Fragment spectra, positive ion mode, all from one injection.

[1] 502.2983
502.2984 / 83 "C21H40N7O7+ precursor"; 389.2150 / 25 "C15H29N6O6+ loss of C6H11NO"; 387.2721 / 41 "C17H35N6O4+ loss of C4H5NO3"; 274.1877 / 19 "C11H24N5O3+"; 272.1357 / 33 "C10H18N5O4+"; 255.1089 / 100 "C10H15N4O4+"; 129.1021 / 41 "C6H13N2O+"; 86.0963 / 31 "C5H12N+"; 72.0807 / 48 "C4H10N+"; 70.0650 / 87 "C4H8N+"
What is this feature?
Ion formula probably C21H40N7O7+. tR 2.5 min.

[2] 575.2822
575.2886 / 22 "C27H39N6O8+ precursor"; 428.2162 / 69; 331.1623 / 72; 245.1292 / 52 "C14H17N2O2+"; 238.1192 / 12 "C11H16N3O3+"; 226.1193 / 40 "C10H16N3O3+"; 217.1341 / 100 "C13H17N2O+"; 217.0827 / 11; 216.0985 / 13 "C8H14N3O4+"; 120.0807 / 59 "C8H10N+"
Which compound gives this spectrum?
[M+H]+ of C27H38N6O8; probably NC(=O)CCC(NC(=O)C1CCCN1C(=O)C1CCCN1C(=O)C(N)Cc1ccccc1)C(=O)NC(CO)C(=O)O or a near isomer. tR 2.6 min.
Ranked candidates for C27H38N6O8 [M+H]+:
0.77 NC(=O)CCC(NC(=O)C1CCCN1C(=O)C1CCCN1C(=O)C(N)Cc1ccccc1)C(=O)NC(CO)C(=O)O
0.23 not listed

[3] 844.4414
844.4415 / 100 "C36H62N9O14+ precursor"; 602.3171 / 69; 376.2209 / 29 "C16H26N9O2+"; 328.1516 / 25; 310.1410 / 17; 258.1459 / 14; 230.1142 / 15; 227.1031 / 36; 199.1079 / 15 "C9H15N2O3+"; 129.1021 / 12 "C6H13N2O+"
What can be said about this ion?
Ion formula probably C36H62N9O14+. tR 2.7 min.

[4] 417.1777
303.0978 / 18 "C15H15N2O5+ loss of C5H10N2O"; 284.1397 / 15 "C16H18N3O2+ loss of C4H7NO4"; 256.1446 / 25 "C15H18N3O+ loss of C5H7NO5"; 201.1234 / 17 "C9H17N2O3+"; 171.1492 / 9 "C9H19N2O+"; 159.0917 / 29 "C10H11N2+"; 125.0708 / 40 "C6H9N2O+"; 86.0963 / 49 "C5H12N+"; 72.0807 / 32 "C4H10N+"; 70.0651 / 100 "C4H8N+"
What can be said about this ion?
[M+H]+ of C20H24N4O6; probably O=C(O)CC(NC(=O)C(Cc1c[nH]c2ccccc12)NC(=O)C1CCCN1)C(=O)O or a near isomer. Likely class: Peptidomimetics. tR 2.9 min.
Ranked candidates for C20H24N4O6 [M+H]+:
0.71 O=C(O)CC(NC(=O)C(Cc1c[nH]c2ccccc12)NC(=O)C1CCCN1)C(=O)O
0.29 not listed

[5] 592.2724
592.2731 / 16 "C26H38N7O9+ precursor"; 362.1820 / 55; 334.1871 / 23; 333.1557 / 10; 317.2181 / 8 "C14H29N4O4+"; 245.1130 / 12 "C10H17N2O5+"; 231.0974 / 31 "C9H15N2O5+"; 120.0804 / 13 "C8H10N+"; 110.0709 / 100 "C5H8N3+"; 86.0961 / 10 "C5H12N+"
Identity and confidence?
Ion formula probably C26H38N7O9+. This scan alone may not settle the call. tR 2.7 min.

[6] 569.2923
342.1662 / 100 "C15H24N3O6+"; 325.1873 / 4; 245.1136 / 53; 228.1348 / 3; 200.1395 / 16 "C9H18N3O2+"; 127.0866 / 2; 126.0551 / 3; 110.0712 / 3; 98.0601 / 3; 86.0964 / 5 "C5H12N+"
Identity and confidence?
Ion formula probably C25H41N6O9+. tR 2.7 min.

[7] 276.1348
259.1075 / 3; 231.1127 / 11 "C13H15N2O2+ loss of CH3NO"; 186.0913 / 6 "C12H12NO+ loss of C2H6N2O2"; 120.0806 / 100 "C8H10N+ loss of C6H8N2O3"; 84.0443 / 28 "C4H6NO+ loss of C10H12N2O2"
What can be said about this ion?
Tentatively Cyclo(S-Phe-S-Gln), NC(=O)CCC1NC(=O)C(Cc2ccccc2)NC1=O or a related isomer (C14H17N3O3, [M+H]+). tR 2.6 min.
Ranked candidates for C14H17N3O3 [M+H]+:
0.64 Cyclo(S-Phe-S-Gln), NC(=O)CCC1NC(=O)C(Cc2ccccc2)NC1=O
0.36 not listed

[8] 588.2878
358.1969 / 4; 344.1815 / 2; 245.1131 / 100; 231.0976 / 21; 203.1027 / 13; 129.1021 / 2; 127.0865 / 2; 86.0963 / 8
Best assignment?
Low-mass fragments fit 86.0963 C5H12N+. No confident formula. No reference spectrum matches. tR 2.8 min.

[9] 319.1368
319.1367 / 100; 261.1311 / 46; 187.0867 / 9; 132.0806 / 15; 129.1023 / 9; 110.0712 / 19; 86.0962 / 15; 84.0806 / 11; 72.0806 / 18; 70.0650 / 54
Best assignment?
Low-mass fragments fit 132.0806 C9H10N+, 129.1023 C6H13N2O+, 110.0712 C5H8N3+, 86.0962 C5H12N+, 84.0806 C5H10N+, 72.0806 C4H10N+, 70.0650 C4H8N+. Commonly read as 110.0712 (histidine immonium), 86.0962 (leucine or isoleucine immonium), 84.0806 (lysine or pipecolate immonium), though other structures fit. Formula candidates: C10H19N6O6+ (83% of fragment height). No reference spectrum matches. tR 2.8 min.

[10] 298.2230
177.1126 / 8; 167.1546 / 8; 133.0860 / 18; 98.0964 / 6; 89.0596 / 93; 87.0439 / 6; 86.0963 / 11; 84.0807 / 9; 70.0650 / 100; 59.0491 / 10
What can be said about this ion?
Low-mass fragments fit 167.1546 C10H19N2+, 98.0964 C6H12N+, 89.0596 C4H9O2+, 87.0439 C4H7O2+, 86.0963 C5H12N+, 84.0807 C5H10N+, 70.0650 C4H8N+, 59.0491 C3H7O+. Commonly read as 89.0596 (polyethylene glycol unit), 70.0650 (proline immonium), though other structures fit. No confident formula. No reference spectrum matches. tR 2.8 min.

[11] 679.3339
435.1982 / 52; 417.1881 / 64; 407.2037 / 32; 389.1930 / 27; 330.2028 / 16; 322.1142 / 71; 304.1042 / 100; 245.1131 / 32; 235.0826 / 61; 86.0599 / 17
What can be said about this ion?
Low-mass fragments fit 86.0599 C4H8NO+. No confident formula. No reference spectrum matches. tR 2.6 min.

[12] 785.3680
653.3138 / 11 "C29H45N6O11+ loss of C4H8N2O3"; 569.2927 / 100; 552.2667 / 13; 472.2401 / 12; 437.2401 / 17; 409.2452 / 11; 340.1866 / 9; 324.1556 / 36; 227.1027 / 23 "C10H15N2O4+"; 195.1127 / 9 "C10H15N2O2+"
Which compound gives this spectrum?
C33H53N8O14+; most likely C33H52N8O14 as [M+H]+. No structure assigned. tR 2.8 min.

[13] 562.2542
441.2169 / 23; 356.1275 / 100 "C15H22N3O5S+"; 336.1590 / 20; 292.1297 / 17 "C14H18N3O4+"; 272.1608 / 11 "C12H22N3O4+"; 233.1320 / 45; 207.1004 / 18 "C10H13N3O2+•"; 191.0815 / 54 "C10H11N2O2+"; 181.0972 / 14 "C9H13N2O2+"; 169.1336 / 19 "C9H17N2O+"
Annotation?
C23H40N5O9S+; most likely C23H39N5O9S as [M+H]+. No structure assigned. Likely class: Polypeptides. tR 2.7 min.

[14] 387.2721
387.2719 / 16 "C17H35N6O4+ precursor"; 274.1877 / 42 "C11H24N5O3+ loss of C6H11NO"; 239.1504 / 17 "C11H19N4O2+ loss of C6H16N2O2"; 175.1190 / 14 "C6H15N4O2+"; 155.0814 / 14 "C7H11N2O2+"; 86.0963 / 70 "C5H12N+"; 84.0807 / 11 "C5H10N+"; 74.0600 / 12 "C3H8NO+"; 72.0807 / 42 "C4H10N+"; 70.0650 / 100 "C4H8N+"
What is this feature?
C17H35N6O4+; most likely C17H34N6O4 as [M+H]+. No structure assigned. Likely class: Polypeptides. tR 2.6 min.
Ranked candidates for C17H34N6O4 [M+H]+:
0.11 Val-Arg-Ile, CCC(C)C(NC(=O)C(CCCN=C(N)N)NC(=O)C(N)C(C)C)C(=O)O
0.06 Val-Arg-Leu, CC(C)CC(NC(=O)C(CCCN=C(N)N)NC(=O)C(N)C(C)C)C(=O)O
0.83 not listed

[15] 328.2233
213.1604 / 5 "C11H21N2O2+ loss of C5H9NO2"; 185.1651 / 35 "C10H21N2O+ loss of C6H9NO3"; 116.0705 / 85 "C5H10NO2+"; 86.0962 / 100 "C5H12N+"; 72.0806 / 34 "C4H10N+"; 70.0650 / 35 "C4H8N+"; 69.0697 / 5 "C5H9+"
Which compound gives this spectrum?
Tentatively Leu-Val-Pro, CC(C)CC(N)C(=O)NC(C(=O)N1CCCC1C(=O)O)C(C)C or a related isomer (C16H29N3O4, [M+H]+). Likely class: Carboxylic acids and derivatives. tR 2.8 min.
Ranked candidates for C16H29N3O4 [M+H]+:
0.10 Ile-Val-Pro, CCC(C)C(N)C(=O)NC(C(=O)N1CCCC1C(=O)O)C(C)C
0.08 Val-Ile-Pro, CCC(C)C(NC(=O)C(N)C(C)C)C(=O)N1CCCC1C(=O)O
0.06 Leu-Val-Pro, CC(C)CC(N)C(=O)NC(C(=O)N1CCCC1C(=O)O)C(C)C
0.04 Val-Leu-Pro, CC(C)CC(NC(=O)C(N)C(C)C)C(=O)N1CCCC1C(=O)O
0.72 not listed

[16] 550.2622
532.2511 / 18 "C24H34N7O7+ loss of H2O"; 435.1994 / 37; 417.1891 / 47; 407.2046 / 23; 389.1942 / 21; 322.1152 / 62 "C13H16N5O5+"; 304.1047 / 100 "C13H14N5O4+"; 235.0830 / 73 "C10H11N4O3+"; 227.1142 / 32 "C9H15N4O3+"; 110.0712 / 88 "C5H8N3+"
Best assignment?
C24H36N7O8+; most likely C24H35N7O8 as [M+H]+. No structure assigned. This scan alone may not settle the call. tR 2.8 min.

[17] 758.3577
758.3547 / 48 "C32H52N7O14+ precursor"; 574.2703 / 23; 524.2693 / 51; 411.1871 / 52; 324.1550 / 17 "C15H22N3O5+"; 282.1450 / 15; 227.1026 / 42 "C10H15N2O4+"; 199.1075 / 15 "C9H15N2O3+"; 185.0919 / 39 "C8H13N2O3+"; 157.0969 / 100 "C7H13N2O2+"
What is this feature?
Ion formula probably C32H52N7O14+. tR 2.8 min.

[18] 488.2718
341.1812 / 28 "C15H25N4O5+ loss of C6H13NO3"; 245.1284 / 21 "C14H17N2O2+"; 244.1291 / 48 "C10H18N3O4+"; 217.1336 / 45 "C13H17N2O+"; 147.0765 / 11 "C5H11N2O3+"; 141.1023 / 8 "C7H13N2O+"; 120.0809 / 26 "C8H10N+"; 86.0965 / 8 "C5H12N+"; 72.0809 / 10 "C4H10N+"; 70.0652 / 100 "C4H8N+"
What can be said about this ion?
Ion formula probably C21H38N5O8+. This ion alone may not settle the call. tR 2.7 min.

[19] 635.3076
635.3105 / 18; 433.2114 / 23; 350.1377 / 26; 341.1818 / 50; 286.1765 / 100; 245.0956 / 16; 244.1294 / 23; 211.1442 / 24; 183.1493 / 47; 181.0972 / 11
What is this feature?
No confident formula. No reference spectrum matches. tR 2.7 min.

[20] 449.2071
316.1325 / 23 "C13H22N3O4S+ loss of C5H11NO3"; 247.1112 / 48 "C10H19N2O3S+"; 203.1027 / 28 "C8H15N2O4+"; 185.0921 / 75 "C8H13N2O3+"; 175.1078 / 28 "C7H15N2O3+"; 157.0971 / 19 "C7H13N2O2+"; 130.0862 / 20 "C6H12NO2+"; 116.0705 / 85 "C5H10NO2+"; 104.0527 / 100 "C4H10NS+"; 70.0651 / 22 "C4H8N+"
Identity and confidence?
Tentatively CSCCC(NC(=O)C(NC(=O)C(N)C(C)O)C(C)O)C(=O)N1CCCC1C(=O)O or a related isomer (C18H32N4O7S, [M+H]+). Likely class: Carboxylic acids and derivatives. tR 2.6 min.
Ranked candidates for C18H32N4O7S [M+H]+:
0.55 CSCCC(NC(=O)C(NC(=O)C(N)C(C)O)C(C)O)C(=O)N1CCCC1C(=O)O
0.45 not listed

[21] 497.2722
286.1514 / 3; 268.1659 / 4 "C13H22N3O3+"; 240.1709 / 3; 230.1137 / 100 "C9H16N3O4+"; 213.0870 / 16 "C9H13N2O4+"; 185.0921 / 7 "C8H13N2O3+"; 155.0814 / 22 "C7H11N2O2+"; 127.0865 / 32 "C6H11N2O+"; 86.0964 / 12 "C5H12N+"; 70.0651 / 48 "C4H8N+"
Which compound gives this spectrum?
Tentatively CCC(C)C(NC(=O)C1CCCN1C(=O)CN)C(=O)N1CCCC1C(=O)NC(CC(N)=O)C(=O)O or a related isomer (C22H36N6O7, [M+H]+). tR 2.9 min.
Ranked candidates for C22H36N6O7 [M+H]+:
0.20 CCC(C)C(NC(=O)C1CCCN1C(=O)CN)C(=O)N1CCCC1C(=O)NC(CC(N)=O)C(=O)O
0.06 CC(C)CC(NC(=O)C1CCCN1C(=O)CN)C(=O)N1CCCC1C(=O)NC(CC(N)=O)C(=O)O (in silico)
0.74 not listed

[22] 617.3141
274.1399 / 100 "C11H20N3O5+"; 245.1132 / 15 "C10H17N2O5+"; 231.0973 / 27 "C9H15N2O5+"; 203.1023 / 21 "C8H15N2O4+"; 199.1074 / 21 "C9H15N2O3+"; 171.1125 / 15 "C8H15N2O2+"; 129.1018 / 16 "C6H13N2O+"; 127.0862 / 14 "C6H11N2O+"; 86.0960 / 26 "C5H12N+"; 86.0597 / 14 "C4H8NO+"
Best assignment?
Ion formula probably C26H45N6O11+. The call may need more than this one scan. tR 2.8 min.

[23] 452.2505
209.1305 / 23; 187.1094 / 45 "C11H13N3+•"; 181.1351 / 26; 153.1398 / 47; 129.1031 / 21 "C6H13N2O+"; 120.0815 / 25 "C8H10N+"; 86.0969 / 48 "C5H12N+"; 84.0812 / 65 "C5H10N+"; 72.0811 / 25 "C4H10N+"; 70.0655 / 100 "C4H8N+"
Identity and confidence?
Ion formula probably C21H34N5O6+. tR 2.8 min.

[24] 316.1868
203.1393 / 4; 199.1806 / 9 "C11H23N2O+ loss of C3H3NO4"; 173.1285 / 38 "C8H17N2O2+ loss of C6H9NO3"; 128.1069 / 3; 116.0705 / 75 "C5H10NO2+"; 87.0551 / 7 "C3H7N2O+"; 86.0963 / 100 "C5H12N+"; 70.0650 / 35 "C4H8N+"; 69.0697 / 4 "C5H9+"; 60.0443 / 6 "C2H6NO+"
What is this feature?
Tentatively Ser-Leu-Pro, CC(C)CC(NC(=O)C(N)CO)C(=O)N1CCCC1C(=O)O or a related isomer (C14H25N3O5, [M+H]+). Likely class: Carboxylic acids and derivatives. tR 2.8 min.
Ranked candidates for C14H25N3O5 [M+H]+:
0.17 Ser-Ile-Pro, CCC(C)C(NC(=O)C(N)CO)C(=O)N1CCCC1C(=O)O
0.05 Ser-Leu-Pro, CC(C)CC(NC(=O)C(N)CO)C(=O)N1CCCC1C(=O)O
0.05 Ile-Ser-Pro, CCC(C)C(N)C(=O)NC(CO)C(=O)N1CCCC1C(=O)O
0.73 not listed

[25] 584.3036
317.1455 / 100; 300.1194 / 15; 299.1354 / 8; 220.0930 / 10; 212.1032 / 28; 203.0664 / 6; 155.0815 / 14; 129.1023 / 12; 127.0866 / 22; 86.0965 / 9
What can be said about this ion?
Low-mass fragments fit 155.0815 C7H11N2O2+, 129.1023 C6H13N2O+, 127.0866 C6H11N2O+, 86.0965 C5H12N+. No confident formula. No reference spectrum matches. tR 2.7 min.

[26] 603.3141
603.3131 / 13 "C29H43N6O8+ precursor"; 407.1931 / 10 "C19H27N4O6+ loss of C10H16N2O2"; 261.1235 / 5 "C14H17N2O3+"; 244.1293 / 100 "C10H18N3O4+"; 233.1287 / 7 "C13H17N2O2+"; 227.1028 / 5; 197.1285 / 11 "C10H17N2O2+"; 169.1336 / 14 "C9H17N2O+"; 147.0764 / 17 "C5H11N2O3+"; 136.0757 / 12 "C8H10NO+"
Best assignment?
[M+H]+ of C29H42N6O8; probably CC(C)C(N)C(=O)N1CCCC1C(=O)NC(Cc1ccc(O)cc1)C(=O)N1CCCC1C(=O)NC(CCC(N)=O)C(=O)O or a near isomer. tR 2.8 min.
Ranked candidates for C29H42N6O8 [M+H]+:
0.78 CC(C)C(N)C(=O)N1CCCC1C(=O)NC(Cc1ccc(O)cc1)C(=O)N1CCCC1C(=O)NC(CCC(N)=O)C(=O)O
0.22 not listed

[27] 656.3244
656.3245 / 19 "C28H46N7O11+ precursor"; 524.2710 / 30 "C24H38N5O8+ loss of C4H8N2O3"; 472.2402 / 20 "C20H34N5O8+ loss of C8H12N2O3"; 411.1883 / 32 "C18H27N4O7+"; 340.1870 / 14; 324.1558 / 13; 227.1028 / 34 "C10H15N2O4+"; 199.1078 / 14 "C9H15N2O3+"; 185.0921 / 32 "C8H13N2O3+"; 157.0971 / 100 "C7H13N2O2+"
What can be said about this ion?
Tentatively CCC(C)C(NC(=O)C(CCC(=O)O)NC(=O)C1CCCN1C(=O)C1CCCN1C(=O)C(N)CO)C(=O)NC(CC(N)=O)C(=O)O or a related isomer (C28H45N7O11, [M+H]+). tR 2.6 min.
Ranked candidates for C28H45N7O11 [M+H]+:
0.28 CCC(C)C(NC(=O)C(CCC(=O)O)NC(=O)C1CCCN1C(=O)C1CCCN1C(=O)C(N)CO)C(=O)NC(CC(N)=O)C(=O)O
0.72 not listed

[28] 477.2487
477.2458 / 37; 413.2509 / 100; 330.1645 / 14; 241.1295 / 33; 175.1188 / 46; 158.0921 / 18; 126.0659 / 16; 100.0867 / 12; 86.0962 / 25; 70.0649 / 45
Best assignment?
Low-mass fragments fit 158.0921 C6H12N3O2+, 126.0659 C5H8N3O+, 100.0867 C4H10N3+, 86.0962 C5H12N+, 70.0649 C4H8N+. Commonly read as 86.0962 (leucine or isoleucine immonium), 70.0649 (proline immonium), though other structures fit. No confident formula. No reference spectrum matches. tR 2.6 min.

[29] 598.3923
598.3943 / 17 "C28H52N7O7+ precursor"; 580.3834 / 16 "C28H50N7O6+ loss of H2O"; 485.3098 / 18; 228.1714 / 14 "C11H22N3O2+"; 194.1292 / 22 "C10H16N3O+"; 129.1022 / 100 "C6H13N2O+"; 127.0865 / 15 "C6H11N2O+"; 86.0963 / 17 "C5H12N+"; 86.0598 / 15 "C4H8NO+"; 84.0806 / 78 "C5H10N+"
What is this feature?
Ion formula probably C28H52N7O7+. tR 2.6 min.

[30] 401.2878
401.2919 / 20; 288.2064 / 12 "C17H26N3O+ loss of CH11N3O3"; 225.1733 / 23; 183.1510 / 12; 157.1097 / 11; 116.0713 / 11 "C5H10NO2+"; 86.0969 / 64 "C5H12N+"; 84.0812 / 17 "C5H10N+"; 72.0811 / 20 "C4H10N+"; 70.0655 / 100 "C4H8N+"
Annotation?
C18H37N6O4+; most likely C18H36N6O4 as [M+H]+. No structure assigned. Likely class: Polypeptides. tR 2.8 min.
Ranked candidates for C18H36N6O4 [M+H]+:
0.08 Arg-Ile-Ile, CCC(C)C(NC(=O)C(NC(=O)C(N)CCCN=C(N)N)C(C)CC)C(=O)O
0.04 Arg-Ile-Leu, CCC(C)C(NC(=O)C(N)CCCN=C(N)N)C(=O)NC(CC(C)C)C(=O)O
0.04 Arg-Leu-Ile, CCC(C)C(NC(=O)C(CC(C)C)NC(=O)C(N)CCCN=C(N)N)C(=O)O
0.84 not listed

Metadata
Organism or sample type: Burkholderia
Mass spectrometer: Orbitrap ID-X
Sample: medium: M20; method: Orbitrap ID-X LC-MS/MS; extract: XAD resin
Project: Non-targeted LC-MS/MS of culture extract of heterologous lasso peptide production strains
